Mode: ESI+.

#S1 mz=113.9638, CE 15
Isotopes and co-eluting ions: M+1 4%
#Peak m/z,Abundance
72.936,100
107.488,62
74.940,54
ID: Reads as inorganic or metal-containing ion. Confidence 0.80. RT 2.9 min.

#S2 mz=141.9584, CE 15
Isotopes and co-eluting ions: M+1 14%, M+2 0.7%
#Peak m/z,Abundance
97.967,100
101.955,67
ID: Reads as inorganic or metal-containing ion. This scan alone may not settle the call. Confidence 0.78. RT 0.3 min.

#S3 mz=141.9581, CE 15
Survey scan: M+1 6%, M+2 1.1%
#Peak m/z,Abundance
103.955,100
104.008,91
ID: Reads as inorganic or metal-containing ion. This scan alone may not settle the call. Confidence 0.78. RT 0.1 min.

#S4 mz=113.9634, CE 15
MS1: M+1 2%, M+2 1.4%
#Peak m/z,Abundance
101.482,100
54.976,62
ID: Reads as inorganic or metal-containing ion. This scan alone may not settle the call. Confidence 0.61. RT 3.0 min.

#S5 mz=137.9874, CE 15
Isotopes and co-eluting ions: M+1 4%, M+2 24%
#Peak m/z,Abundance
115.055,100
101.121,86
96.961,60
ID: Reads as inorganic or metal-containing ion. This scan alone may not settle the call. Confidence 0.78. RT 0.2 min.

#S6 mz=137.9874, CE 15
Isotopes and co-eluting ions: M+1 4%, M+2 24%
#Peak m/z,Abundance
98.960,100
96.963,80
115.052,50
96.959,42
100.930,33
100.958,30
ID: Reads as inorganic or metal-containing ion. Confidence 0.80. RT 0.2 min.

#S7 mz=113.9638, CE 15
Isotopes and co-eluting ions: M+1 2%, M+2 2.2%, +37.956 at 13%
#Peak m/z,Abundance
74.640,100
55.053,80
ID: Reads as inorganic or metal-containing ion. This scan alone may not settle the call. Confidence 0.78. RT 2.9 min.

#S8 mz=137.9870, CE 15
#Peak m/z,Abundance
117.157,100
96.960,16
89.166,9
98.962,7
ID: Reads as inorganic or metal-containing ion. This scan alone may not settle the call. Confidence 0.78. RT 0.1 min.

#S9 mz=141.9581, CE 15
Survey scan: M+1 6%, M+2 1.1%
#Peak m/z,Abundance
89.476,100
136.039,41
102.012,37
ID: Reads as inorganic or metal-containing ion. This scan alone may not settle the call. Confidence 0.78. RT 0.1 min.

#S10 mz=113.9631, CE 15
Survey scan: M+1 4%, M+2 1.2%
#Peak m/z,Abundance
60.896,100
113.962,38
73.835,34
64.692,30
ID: Reads as inorganic or metal-containing ion. This scan alone may not settle the call. Confidence 0.77. RT 2.8 min.

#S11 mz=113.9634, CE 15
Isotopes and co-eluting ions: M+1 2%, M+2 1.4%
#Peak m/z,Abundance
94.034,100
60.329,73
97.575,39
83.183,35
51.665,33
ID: Reads as inorganic or metal-containing ion. This scan alone may not settle the call. Confidence 0.63. RT 3.0 min.

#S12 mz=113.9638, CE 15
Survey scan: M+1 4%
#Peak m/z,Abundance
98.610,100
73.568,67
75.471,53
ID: Reads as inorganic or metal-containing ion. This scan alone may not settle the call. Confidence 0.78. RT 2.8 min.

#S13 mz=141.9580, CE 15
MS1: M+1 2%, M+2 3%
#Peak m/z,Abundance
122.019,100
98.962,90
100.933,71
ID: Reads as inorganic or metal-containing ion. This scan alone may not settle the call. Confidence 0.76. RT 0.4 min.

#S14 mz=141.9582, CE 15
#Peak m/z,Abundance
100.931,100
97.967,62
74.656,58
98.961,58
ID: Reads as inorganic or metal-containing ion. This scan alone may not settle the call. Confidence 0.78. RT 0.3 min.

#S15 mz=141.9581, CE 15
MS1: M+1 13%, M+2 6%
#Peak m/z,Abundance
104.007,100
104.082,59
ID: Reads as inorganic or metal-containing ion. This scan alone may not settle the call. Confidence 0.78. RT 0.3 min.

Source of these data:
Instrument: Waters SYNAPT G2-S
